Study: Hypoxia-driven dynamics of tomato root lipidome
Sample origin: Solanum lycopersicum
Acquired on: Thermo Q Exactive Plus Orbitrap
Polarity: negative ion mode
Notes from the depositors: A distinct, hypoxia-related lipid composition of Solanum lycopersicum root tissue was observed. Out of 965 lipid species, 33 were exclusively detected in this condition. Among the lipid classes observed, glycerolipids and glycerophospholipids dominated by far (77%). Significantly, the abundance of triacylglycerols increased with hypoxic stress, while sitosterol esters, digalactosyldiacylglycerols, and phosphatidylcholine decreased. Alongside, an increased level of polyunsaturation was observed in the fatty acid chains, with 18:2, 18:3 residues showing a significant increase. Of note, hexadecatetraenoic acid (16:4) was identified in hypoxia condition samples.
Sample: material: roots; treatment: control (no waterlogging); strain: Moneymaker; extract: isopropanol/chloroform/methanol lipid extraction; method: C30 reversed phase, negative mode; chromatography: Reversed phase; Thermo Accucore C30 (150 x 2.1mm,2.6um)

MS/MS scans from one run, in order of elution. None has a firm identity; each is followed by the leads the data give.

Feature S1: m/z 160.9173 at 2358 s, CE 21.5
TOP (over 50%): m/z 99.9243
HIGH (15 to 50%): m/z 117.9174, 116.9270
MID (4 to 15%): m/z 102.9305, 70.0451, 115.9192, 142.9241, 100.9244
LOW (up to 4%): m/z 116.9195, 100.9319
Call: Reads as inorganic or metal-containing ion. The spectrum may be mixed.

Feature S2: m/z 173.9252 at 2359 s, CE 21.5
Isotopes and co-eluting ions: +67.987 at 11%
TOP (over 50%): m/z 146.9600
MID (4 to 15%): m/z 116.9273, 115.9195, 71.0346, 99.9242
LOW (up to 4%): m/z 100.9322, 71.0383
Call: Reads as inorganic or metal-containing ion.

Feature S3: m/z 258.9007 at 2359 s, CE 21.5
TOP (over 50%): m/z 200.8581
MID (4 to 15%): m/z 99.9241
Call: Reads as inorganic or metal-containing ion. A better scan would help confirm this.

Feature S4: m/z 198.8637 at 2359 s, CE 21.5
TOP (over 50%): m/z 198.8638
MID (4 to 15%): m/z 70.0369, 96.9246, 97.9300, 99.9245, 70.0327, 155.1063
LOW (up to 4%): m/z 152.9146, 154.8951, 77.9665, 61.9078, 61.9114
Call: Reads as inorganic or metal-containing ion.

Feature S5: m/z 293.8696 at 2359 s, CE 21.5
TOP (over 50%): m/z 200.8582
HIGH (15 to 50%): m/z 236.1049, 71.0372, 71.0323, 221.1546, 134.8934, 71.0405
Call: Reads as inorganic or metal-containing ion.

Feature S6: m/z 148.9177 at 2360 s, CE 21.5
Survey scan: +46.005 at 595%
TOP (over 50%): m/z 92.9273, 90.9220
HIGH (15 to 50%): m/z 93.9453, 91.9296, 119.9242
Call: Reads as inorganic or metal-containing ion.

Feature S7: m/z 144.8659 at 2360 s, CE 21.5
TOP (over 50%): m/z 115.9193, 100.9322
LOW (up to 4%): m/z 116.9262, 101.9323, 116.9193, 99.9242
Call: Reads as inorganic or metal-containing ion. The spectrum may be mixed.

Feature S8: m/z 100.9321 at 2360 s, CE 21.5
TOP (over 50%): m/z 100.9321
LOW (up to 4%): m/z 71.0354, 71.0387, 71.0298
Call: Reads as inorganic or metal-containing ion. A better scan would help confirm this.
